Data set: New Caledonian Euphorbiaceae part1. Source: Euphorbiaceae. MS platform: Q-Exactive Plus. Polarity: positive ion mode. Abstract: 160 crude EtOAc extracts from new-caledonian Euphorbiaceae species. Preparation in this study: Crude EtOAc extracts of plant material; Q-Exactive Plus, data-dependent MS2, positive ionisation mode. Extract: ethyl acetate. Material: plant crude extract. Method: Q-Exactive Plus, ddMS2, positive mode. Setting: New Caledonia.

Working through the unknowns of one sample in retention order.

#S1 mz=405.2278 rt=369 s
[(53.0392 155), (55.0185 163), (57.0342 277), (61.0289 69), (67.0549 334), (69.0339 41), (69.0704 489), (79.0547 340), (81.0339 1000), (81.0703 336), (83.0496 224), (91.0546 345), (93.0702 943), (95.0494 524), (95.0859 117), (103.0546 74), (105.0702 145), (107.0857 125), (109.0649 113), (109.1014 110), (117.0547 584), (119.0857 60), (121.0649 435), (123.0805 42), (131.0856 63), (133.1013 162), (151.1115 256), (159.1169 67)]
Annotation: Fragments with one fitting formula: 159.1169 C12H15+, 131.0856 C10H11+, 121.0649 C8H9O+, 119.0857 C9H11+, 117.0547 C5H9O3+, 109.1014 C8H13+, 109.0649 C7H9O+, 107.0857 C8H11+, 105.0702 C8H9+, 103.0546 C8H7+, 95.0859 C7H11+, 95.0494 C6H7O+, 93.0702 C7H9+, 91.0546 C7H7+, 83.0496 C5H7O+, 81.0703 C6H9+, 81.0339 C5H5O+, 79.0547 C6H7+, 69.0704 C5H9+, 67.0549 C5H7+, 61.0289 C2H5O2+, 57.0342 C3H5O+, 55.0185 C3H3O+, 53.0392 C4H5+. Often a marker: 91.0546 (benzyl or tropylium); isomers are possible.

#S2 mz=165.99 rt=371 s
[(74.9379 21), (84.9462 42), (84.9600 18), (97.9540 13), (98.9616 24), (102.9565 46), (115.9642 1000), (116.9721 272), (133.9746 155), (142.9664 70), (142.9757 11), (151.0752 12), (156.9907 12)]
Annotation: Reads as inorganic or metal-containing ion. Confidence 0.80.

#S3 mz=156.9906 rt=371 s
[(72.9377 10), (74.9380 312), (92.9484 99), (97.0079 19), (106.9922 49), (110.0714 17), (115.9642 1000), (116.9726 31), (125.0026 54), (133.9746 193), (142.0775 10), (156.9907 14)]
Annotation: Reads as inorganic or metal-containing ion. Confidence 0.80.

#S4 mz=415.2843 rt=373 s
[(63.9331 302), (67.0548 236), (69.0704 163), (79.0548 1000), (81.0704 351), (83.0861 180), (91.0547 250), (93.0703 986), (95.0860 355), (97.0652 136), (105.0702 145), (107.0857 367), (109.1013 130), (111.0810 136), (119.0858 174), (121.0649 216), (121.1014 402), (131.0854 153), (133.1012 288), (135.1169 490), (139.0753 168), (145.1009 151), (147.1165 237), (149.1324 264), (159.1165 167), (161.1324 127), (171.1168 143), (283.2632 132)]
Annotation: Fragments with one fitting formula: 171.1168 C13H15+, 161.1324 C12H17+, 159.1165 C12H15+, 149.1324 C11H17+, 131.0854 C10H11+, 121.0649 C8H9O+, 119.0858 C9H11+, 111.0810 C7H11O+, 109.1013 C8H13+, 107.0857 C8H11+, 105.0702 C8H9+, 97.0652 C6H9O+, 95.0860 C7H11+, 93.0703 C7H9+, 91.0547 C7H7+, 83.0861 C6H11+, 81.0704 C6H9+, 79.0548 C6H7+, 69.0704 C5H9+, 67.0548 C5H7+. Often a marker: 91.0547 (benzyl or tropylium); isomers are possible.

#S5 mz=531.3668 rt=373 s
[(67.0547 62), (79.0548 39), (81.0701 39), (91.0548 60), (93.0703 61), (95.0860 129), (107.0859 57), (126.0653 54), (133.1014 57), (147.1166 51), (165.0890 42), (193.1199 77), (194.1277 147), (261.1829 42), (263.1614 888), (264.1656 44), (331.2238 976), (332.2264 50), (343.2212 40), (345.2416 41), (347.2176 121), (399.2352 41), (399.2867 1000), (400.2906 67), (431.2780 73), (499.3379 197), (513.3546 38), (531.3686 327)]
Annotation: Fragments with one fitting formula: 107.0859 C8H11+, 95.0860 C7H11+, 93.0703 C7H9+, 91.0548 C7H7+, 67.0547 C5H7+.

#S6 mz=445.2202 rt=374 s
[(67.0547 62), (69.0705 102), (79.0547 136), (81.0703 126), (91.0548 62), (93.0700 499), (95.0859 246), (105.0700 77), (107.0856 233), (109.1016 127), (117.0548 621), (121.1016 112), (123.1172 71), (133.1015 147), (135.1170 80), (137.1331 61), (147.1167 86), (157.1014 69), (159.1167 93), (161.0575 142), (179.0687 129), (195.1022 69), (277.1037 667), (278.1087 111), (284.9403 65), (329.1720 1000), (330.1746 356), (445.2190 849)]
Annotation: Fragments with one fitting formula: 159.1167 C12H15+, 157.1014 C12H13+, 137.1331 C10H17+, 117.0548 C5H9O3+, 109.1016 C8H13+, 107.0856 C8H11+, 105.0700 C8H9+, 95.0859 C7H11+, 93.0700 C7H9+, 91.0548 C7H7+, 81.0703 C6H9+, 79.0547 C6H7+, 69.0705 C5H9+, 67.0547 C5H7+.

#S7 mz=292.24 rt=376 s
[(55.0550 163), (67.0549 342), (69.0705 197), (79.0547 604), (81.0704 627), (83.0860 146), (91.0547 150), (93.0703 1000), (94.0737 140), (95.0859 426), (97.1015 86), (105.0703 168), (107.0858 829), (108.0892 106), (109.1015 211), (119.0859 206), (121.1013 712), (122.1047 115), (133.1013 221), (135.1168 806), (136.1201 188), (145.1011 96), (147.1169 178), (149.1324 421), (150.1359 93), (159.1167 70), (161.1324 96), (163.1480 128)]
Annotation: Fragments with one fitting formula: 163.1480 C12H19+, 161.1324 C12H17+, 159.1167 C12H15+, 149.1324 C11H17+, 119.0859 C9H11+, 109.1015 C8H13+, 107.0858 C8H11+, 105.0703 C8H9+, 97.1015 C7H13+, 95.0859 C7H11+, 93.0703 C7H9+, 91.0547 C7H7+, 83.0860 C6H11+, 81.0704 C6H9+, 79.0547 C6H7+, 69.0705 C5H9+, 67.0549 C5H7+.

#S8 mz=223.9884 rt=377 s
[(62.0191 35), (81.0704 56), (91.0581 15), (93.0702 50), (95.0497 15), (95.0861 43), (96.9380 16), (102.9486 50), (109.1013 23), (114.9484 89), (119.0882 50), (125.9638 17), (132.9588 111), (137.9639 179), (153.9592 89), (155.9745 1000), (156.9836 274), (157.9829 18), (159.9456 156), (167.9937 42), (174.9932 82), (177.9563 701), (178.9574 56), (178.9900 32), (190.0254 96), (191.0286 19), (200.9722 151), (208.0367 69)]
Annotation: Reads as inorganic or metal-containing ion. Confidence 0.80.

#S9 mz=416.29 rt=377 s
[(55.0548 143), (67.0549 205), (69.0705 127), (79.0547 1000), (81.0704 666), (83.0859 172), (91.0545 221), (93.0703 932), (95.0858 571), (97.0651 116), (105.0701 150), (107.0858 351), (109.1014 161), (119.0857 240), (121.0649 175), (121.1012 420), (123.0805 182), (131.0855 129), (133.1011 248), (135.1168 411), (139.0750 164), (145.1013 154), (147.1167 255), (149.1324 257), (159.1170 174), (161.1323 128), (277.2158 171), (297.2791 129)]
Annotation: Fragments with one fitting formula: 161.1323 C12H17+, 159.1170 C12H15+, 149.1324 C11H17+, 131.0855 C10H11+, 123.0805 C8H11O+, 121.0649 C8H9O+, 119.0857 C9H11+, 109.1014 C8H13+, 107.0858 C8H11+, 105.0701 C8H9+, 97.0651 C6H9O+, 95.0858 C7H11+, 93.0703 C7H9+, 91.0545 C7H7+, 83.0859 C6H11+, 81.0704 C6H9+, 79.0547 C6H7+, 69.0705 C5H9+, 67.0549 C5H7+, 55.0548 C4H7+. Often a marker: 91.0545 (benzyl or tropylium); isomers are possible.

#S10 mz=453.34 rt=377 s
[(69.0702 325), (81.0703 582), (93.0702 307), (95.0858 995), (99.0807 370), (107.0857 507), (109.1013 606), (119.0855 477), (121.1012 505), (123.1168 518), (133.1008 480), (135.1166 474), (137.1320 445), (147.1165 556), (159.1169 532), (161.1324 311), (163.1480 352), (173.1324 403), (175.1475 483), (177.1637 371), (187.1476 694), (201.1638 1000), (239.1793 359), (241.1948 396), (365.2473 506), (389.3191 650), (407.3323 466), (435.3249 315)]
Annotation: Fragments with one fitting formula: 173.1324 C13H17+, 163.1480 C12H19+, 161.1324 C12H17+, 159.1169 C12H15+, 119.0855 C9H11+, 109.1013 C8H13+, 107.0857 C8H11+, 99.0807 C6H11O+, 95.0858 C7H11+, 93.0702 C7H9+, 81.0703 C6H9+, 69.0702 C5H9+.

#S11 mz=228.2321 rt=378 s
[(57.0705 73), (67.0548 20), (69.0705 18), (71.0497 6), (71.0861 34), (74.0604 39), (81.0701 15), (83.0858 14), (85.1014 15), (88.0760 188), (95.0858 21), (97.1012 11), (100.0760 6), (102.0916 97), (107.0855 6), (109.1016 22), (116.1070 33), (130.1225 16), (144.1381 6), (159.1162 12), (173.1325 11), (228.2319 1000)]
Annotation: Fragments with one fitting formula: 130.1225 C7H16NO+, 116.1070 C6H14NO+, 102.0916 C5H12NO+, 97.1012 C7H13+, 88.0760 C4H10NO+, 85.1014 C6H13+, 83.0858 C6H11+, 74.0604 C3H8NO+, 71.0861 C5H11+, 69.0705 C5H9+, 57.0705 C4H9+.

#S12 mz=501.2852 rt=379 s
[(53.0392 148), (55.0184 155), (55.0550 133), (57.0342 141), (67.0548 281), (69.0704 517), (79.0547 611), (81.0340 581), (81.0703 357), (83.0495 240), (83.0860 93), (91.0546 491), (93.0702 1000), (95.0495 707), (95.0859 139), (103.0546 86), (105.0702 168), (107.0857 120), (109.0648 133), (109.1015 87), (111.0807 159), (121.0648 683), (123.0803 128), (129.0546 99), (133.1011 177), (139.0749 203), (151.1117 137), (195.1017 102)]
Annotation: Fragments with one fitting formula: 151.1117 C10H15O+, 129.0546 C6H9O3+, 123.0803 C8H11O+, 121.0648 C8H9O+, 111.0807 C7H11O+, 109.1015 C8H13+, 109.0648 C7H9O+, 107.0857 C8H11+, 105.0702 C8H9+, 103.0546 C8H7+, 95.0859 C7H11+, 95.0495 C6H7O+, 93.0702 C7H9+, 91.0546 C7H7+, 83.0860 C6H11+, 83.0495 C5H7O+, 81.0703 C6H9+, 81.0340 C5H5O+, 79.0547 C6H7+, 69.0704 C5H9+, 67.0548 C5H7+, 57.0342 C3H5O+, 55.0184 C3H3O+, 53.0392 C4H5+. Often a marker: 91.0546 (benzyl or tropylium); isomers are possible.

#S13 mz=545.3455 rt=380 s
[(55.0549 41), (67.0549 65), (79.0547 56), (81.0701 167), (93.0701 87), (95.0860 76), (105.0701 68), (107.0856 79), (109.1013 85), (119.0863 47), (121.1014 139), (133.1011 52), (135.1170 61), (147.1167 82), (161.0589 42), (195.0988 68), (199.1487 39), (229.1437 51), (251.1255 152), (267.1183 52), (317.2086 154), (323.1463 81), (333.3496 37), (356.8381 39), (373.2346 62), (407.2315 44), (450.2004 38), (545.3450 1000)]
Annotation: Fragments with one fitting formula: 119.0863 C9H11+, 109.1013 C8H13+, 107.0856 C8H11+, 105.0701 C8H9+, 95.0860 C7H11+, 93.0701 C7H9+, 81.0701 C6H9+, 79.0547 C6H7+, 67.0549 C5H7+, 55.0549 C4H7+.

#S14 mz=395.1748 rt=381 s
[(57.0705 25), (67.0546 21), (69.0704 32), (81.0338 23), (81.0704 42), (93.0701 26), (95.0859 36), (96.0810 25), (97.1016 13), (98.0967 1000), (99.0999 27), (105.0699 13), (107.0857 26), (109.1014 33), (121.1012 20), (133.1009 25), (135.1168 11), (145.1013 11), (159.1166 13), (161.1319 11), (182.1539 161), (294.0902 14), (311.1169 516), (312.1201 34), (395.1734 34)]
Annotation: Fragments with one fitting formula: 98.0967 C6H12N+.

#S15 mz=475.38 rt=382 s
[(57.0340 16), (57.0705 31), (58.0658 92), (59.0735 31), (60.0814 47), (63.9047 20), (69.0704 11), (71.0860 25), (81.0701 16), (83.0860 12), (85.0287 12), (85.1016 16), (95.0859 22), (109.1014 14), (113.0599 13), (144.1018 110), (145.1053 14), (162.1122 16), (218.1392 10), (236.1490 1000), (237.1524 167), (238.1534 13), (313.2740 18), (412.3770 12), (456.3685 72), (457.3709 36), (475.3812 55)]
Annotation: Fragments with one fitting formula: 144.1018 C7H14NO2+, 58.0658 C3H8N+.

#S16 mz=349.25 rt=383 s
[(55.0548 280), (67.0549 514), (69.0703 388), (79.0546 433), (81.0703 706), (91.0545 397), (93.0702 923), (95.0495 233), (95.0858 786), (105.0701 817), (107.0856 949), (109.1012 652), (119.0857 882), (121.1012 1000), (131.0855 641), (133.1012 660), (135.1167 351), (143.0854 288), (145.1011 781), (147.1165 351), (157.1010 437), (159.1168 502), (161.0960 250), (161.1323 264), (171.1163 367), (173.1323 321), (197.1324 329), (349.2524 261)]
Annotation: Fragments with one fitting formula: 173.1323 C13H17+, 161.1323 C12H17+, 159.1168 C12H15+, 157.1010 C12H13+, 143.0854 C11H11+, 131.0855 C10H11+, 119.0857 C9H11+, 109.1012 C8H13+, 107.0856 C8H11+, 105.0701 C8H9+, 95.0858 C7H11+, 95.0495 C6H7O+, 93.0702 C7H9+, 91.0545 C7H7+, 81.0703 C6H9+, 79.0546 C6H7+, 69.0703 C5H9+, 67.0549 C5H7+, 55.0548 C4H7+. Often a marker: 91.0545 (benzyl or tropylium); isomers are possible.

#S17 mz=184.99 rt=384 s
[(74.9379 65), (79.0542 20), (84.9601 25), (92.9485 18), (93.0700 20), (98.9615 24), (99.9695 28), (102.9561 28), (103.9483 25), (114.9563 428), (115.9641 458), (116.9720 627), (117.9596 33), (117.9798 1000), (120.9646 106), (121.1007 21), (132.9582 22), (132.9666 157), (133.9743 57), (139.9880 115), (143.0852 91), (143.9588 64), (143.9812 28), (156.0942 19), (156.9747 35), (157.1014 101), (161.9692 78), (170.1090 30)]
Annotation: Reads as inorganic or metal-containing ion. Confidence 0.80.

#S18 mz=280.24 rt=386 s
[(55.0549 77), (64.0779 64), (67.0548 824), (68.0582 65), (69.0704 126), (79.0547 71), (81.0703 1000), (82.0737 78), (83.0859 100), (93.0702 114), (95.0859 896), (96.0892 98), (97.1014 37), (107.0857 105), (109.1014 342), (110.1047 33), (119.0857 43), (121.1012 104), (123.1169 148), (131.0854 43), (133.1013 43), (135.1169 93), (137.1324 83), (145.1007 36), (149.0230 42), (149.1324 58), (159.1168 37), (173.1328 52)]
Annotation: Fragments with one fitting formula: 149.1324 C11H17+, 137.1324 C10H17+, 109.1014 C8H13+, 107.0857 C8H11+, 95.0859 C7H11+, 93.0702 C7H9+, 83.0859 C6H11+, 81.0703 C6H9+, 79.0547 C6H7+, 69.0704 C5H9+, 67.0548 C5H7+, 55.0549 C4H7+.

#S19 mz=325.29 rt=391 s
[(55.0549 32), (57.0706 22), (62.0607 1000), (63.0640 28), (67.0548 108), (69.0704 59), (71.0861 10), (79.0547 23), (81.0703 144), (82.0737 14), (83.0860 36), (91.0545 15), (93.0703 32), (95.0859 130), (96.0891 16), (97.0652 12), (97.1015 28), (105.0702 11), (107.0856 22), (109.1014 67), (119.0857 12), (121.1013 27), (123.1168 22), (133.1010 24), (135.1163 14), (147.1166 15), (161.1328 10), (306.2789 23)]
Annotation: Fragments with one fitting formula: 109.1014 C8H13+, 95.0859 C7H11+, 81.0703 C6H9+, 69.0704 C5H9+, 67.0548 C5H7+, 62.0607 C2H8NO+.
